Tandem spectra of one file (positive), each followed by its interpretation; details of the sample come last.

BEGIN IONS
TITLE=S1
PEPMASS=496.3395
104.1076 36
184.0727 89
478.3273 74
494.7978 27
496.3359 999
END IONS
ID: Tentative composition C24H51NO7P+. Class: Glycerophospholipids. Confidence 0.90. It comes off at 2.9 min.
Assigned peaks: 104.1076: C5H14NO+ | 184.0727: C5H15NO4P+ | 478.3273: C24H49NO6P+ loss of H2O | 496.3359: C24H51NO7P+ (precursor)

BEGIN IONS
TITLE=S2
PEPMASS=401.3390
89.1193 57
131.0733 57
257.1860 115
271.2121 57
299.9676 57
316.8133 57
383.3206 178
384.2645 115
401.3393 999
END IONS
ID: Tentative composition C27H45O2+. A better scan would help confirm this. It comes off at 4.7 min.

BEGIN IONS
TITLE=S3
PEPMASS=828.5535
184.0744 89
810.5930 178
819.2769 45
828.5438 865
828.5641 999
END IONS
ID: Tentative composition C48H79NO8P+. It comes off at 6.8 min.

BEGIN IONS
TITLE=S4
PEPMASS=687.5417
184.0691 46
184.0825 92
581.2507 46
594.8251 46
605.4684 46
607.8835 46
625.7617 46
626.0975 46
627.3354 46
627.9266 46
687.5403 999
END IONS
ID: Tentative composition C38H76N2O6P+. It comes off at 7.0 min.

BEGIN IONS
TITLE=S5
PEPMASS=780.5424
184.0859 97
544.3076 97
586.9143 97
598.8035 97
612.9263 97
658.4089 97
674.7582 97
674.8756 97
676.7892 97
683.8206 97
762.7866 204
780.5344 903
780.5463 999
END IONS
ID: Tentative composition C44H77NO8P+. What was isolated is the M+2 isotope of that ion. It comes off at 7.0 min.

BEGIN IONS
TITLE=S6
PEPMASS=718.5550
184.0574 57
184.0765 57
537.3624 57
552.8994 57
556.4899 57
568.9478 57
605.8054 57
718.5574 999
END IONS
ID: Tentative composition C39H78N2O7P+. What was isolated is the M+1 isotope of that ion. It comes off at 7.1 min.

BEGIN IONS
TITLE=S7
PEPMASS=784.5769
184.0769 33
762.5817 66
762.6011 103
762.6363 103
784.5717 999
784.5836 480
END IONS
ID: Tentative composition C42H84NNaO8P+. This ion alone may not settle the call. It comes off at 12.8 min.

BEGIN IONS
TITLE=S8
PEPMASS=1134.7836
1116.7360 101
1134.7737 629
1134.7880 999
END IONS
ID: Tentative composition C60H112NO18+. A better scan would help confirm this. Confidence 0.80. It comes off at 14.0 min.
Chance of each structure for C60H111NO18 [M+H]+: CCCCCCCCC=CCCCCCCCCCCCCCC(=O)NC(COC1OC(CO)C(OC2OC(CO)C(OC3OC(CO)C(O)C(O)C3O)C(O)C2O)C(O)C1O)C(O)C=CCCCCCCCCCCCCC, p=0.26 | iGb3Cer d18:1/24:1, CCCCCCCCC=CCCCCCCCCCCCCCC(=O)NC(COC1OC(CO)C(OC2OC(CO)C(O)C(OC3OC(CO)C(O)C(O)C3O)C2O)C(O)C1O)C(O)C=CCCCCCCCCCCCCC, p=0.04 | other, p=0.70

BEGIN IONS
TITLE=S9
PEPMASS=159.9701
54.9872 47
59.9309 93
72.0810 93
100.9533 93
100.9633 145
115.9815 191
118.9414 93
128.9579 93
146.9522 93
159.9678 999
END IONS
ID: Likely inorganic or metal-containing ion. Confidence 0.65. It comes off at 17.9 min.

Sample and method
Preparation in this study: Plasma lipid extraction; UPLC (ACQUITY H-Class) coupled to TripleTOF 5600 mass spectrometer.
Run type: pooled QC
Title: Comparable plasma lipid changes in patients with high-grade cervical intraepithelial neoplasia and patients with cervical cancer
Keywords: Cervical cancer, Lipid metabolism
